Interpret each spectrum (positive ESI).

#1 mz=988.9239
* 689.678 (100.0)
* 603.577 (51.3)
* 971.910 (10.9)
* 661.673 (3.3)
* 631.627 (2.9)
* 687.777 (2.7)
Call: Ion formula probably C63H122NO6+. It comes off at 29.8 min.

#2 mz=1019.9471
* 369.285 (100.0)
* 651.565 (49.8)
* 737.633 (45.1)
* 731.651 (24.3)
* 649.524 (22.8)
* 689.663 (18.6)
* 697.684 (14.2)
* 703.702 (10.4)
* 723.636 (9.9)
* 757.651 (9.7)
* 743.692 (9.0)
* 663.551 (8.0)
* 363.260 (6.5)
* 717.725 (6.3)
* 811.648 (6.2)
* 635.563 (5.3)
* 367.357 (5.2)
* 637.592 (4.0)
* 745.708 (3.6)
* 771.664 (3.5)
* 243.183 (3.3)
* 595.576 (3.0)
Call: Ion formula probably C72H123O2+. This scan alone may not settle the call. Some main peaks are unassigned, so the spectrum may be mixed. It comes off at 29.0 min.

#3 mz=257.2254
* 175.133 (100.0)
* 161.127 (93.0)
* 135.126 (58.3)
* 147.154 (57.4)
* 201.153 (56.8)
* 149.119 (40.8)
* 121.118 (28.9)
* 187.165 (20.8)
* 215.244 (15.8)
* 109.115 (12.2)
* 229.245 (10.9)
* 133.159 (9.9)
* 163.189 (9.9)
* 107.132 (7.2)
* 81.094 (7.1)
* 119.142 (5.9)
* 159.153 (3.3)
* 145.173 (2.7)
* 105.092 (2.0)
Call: Composition C19H29+; not identified further. This scan alone may not settle the call. Some main peaks are unassigned, so the spectrum may be mixed. It comes off at 28.9 min.

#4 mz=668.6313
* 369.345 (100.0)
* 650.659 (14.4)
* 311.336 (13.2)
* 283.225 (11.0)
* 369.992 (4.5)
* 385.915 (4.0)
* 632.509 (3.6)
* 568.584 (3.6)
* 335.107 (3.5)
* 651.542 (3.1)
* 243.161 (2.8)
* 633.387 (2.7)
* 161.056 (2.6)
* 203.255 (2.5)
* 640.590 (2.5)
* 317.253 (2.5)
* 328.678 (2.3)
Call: Composition C45H82NO2+; not identified further. Some main peaks are unassigned, so the spectrum may be mixed. It comes off at 29.0 min.

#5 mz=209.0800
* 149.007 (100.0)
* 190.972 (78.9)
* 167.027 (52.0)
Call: Ion formula probably C11H13O4+. This scan alone may not settle the call. Some main peaks are unassigned, so the spectrum may be mixed. It comes off at 29.5 min.

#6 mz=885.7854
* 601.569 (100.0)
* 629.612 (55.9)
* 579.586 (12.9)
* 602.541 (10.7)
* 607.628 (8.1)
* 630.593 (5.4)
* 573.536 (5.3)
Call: Composition C55H106NaO6+; not identified further. This scan alone may not settle the call. It comes off at 29.1 min.

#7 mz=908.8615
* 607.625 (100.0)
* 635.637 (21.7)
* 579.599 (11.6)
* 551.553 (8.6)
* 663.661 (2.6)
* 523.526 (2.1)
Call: Composition C57H114NO6+; not identified further. This scan alone may not settle the call. Confidence 0.98. It comes off at 29.4 min.

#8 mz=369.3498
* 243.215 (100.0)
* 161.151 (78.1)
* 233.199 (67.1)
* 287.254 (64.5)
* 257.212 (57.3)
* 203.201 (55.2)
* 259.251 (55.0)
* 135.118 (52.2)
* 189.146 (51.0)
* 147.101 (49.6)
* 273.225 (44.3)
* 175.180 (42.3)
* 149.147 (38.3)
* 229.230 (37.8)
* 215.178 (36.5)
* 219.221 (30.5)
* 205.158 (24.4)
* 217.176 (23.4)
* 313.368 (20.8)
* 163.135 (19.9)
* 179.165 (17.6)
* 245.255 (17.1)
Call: Composition C27H45+; not identified further. This scan alone may not settle the call. Some main peaks are unassigned, so the spectrum may be mixed. It comes off at 29.0 min.

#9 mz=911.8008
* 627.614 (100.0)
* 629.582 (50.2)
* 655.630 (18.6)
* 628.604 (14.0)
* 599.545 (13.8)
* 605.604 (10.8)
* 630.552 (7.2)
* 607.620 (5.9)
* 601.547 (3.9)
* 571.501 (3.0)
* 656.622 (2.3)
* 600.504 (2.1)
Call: Composition C57H108NaO6+; not identified further. This scan alone may not settle the call. It comes off at 29.0 min.

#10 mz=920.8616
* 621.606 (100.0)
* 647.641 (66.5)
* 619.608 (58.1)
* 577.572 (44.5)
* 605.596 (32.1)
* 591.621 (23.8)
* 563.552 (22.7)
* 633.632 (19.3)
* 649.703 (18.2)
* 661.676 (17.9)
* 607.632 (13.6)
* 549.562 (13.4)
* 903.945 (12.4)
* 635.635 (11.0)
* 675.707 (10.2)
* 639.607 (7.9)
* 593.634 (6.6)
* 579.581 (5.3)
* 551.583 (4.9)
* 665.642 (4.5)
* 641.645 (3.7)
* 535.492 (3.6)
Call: Peaks explained: 665.642 C43H85O4+, 635.635 C42H83O3+, 549.562 C37H73O2+. Ion formula probably C58H114NO6+. It comes off at 29.2 min.

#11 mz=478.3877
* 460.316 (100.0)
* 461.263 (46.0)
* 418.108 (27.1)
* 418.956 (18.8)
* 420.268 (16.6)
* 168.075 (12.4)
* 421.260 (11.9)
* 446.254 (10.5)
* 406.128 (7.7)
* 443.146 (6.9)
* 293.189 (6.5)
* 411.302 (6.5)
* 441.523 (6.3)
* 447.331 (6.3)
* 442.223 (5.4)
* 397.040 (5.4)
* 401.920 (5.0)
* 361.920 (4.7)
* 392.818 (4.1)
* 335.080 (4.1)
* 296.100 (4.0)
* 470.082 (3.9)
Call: Ion formula probably C29H52NO4+. This scan alone may not settle the call. Some main peaks are unassigned, so the spectrum may be mixed. It comes off at 29.2 min.

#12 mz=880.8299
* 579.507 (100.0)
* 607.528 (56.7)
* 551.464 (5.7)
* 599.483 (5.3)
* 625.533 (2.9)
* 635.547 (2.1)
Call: Ion formula probably C55H110NO6+. Some main peaks are unassigned, so the spectrum may be mixed. It comes off at 29.1 min.

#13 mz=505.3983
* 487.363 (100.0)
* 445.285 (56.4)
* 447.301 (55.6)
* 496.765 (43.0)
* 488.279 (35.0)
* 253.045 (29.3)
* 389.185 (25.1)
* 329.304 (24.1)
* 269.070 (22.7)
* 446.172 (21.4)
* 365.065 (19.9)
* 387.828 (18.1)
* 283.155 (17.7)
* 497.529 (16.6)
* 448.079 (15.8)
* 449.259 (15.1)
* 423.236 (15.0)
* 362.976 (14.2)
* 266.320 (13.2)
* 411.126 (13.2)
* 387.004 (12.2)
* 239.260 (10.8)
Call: Ion formula probably C30H53N2O4+. This scan alone may not settle the call. It comes off at 29.7 min.

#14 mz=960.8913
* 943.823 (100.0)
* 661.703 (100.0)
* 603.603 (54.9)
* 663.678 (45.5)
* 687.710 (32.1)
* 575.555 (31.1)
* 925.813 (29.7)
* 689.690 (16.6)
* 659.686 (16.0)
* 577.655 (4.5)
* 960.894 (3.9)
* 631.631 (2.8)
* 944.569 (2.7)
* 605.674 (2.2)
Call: Ion formula probably C61H118NO6+. It comes off at 29.5 min.

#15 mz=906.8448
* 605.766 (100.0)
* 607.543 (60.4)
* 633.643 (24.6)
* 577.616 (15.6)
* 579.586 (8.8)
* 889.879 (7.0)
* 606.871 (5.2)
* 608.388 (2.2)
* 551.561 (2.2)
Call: Ion formula probably C57H112NO6+. It comes off at 28.9 min.

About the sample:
Source: Homo sapiens
Instrument: LTQ Velos ETD
Sample: method: LC-MS/MS lipidomics, positive mode; material: blood plasma; clinical group: undiagnosed disease network participant (proband or relative)
Data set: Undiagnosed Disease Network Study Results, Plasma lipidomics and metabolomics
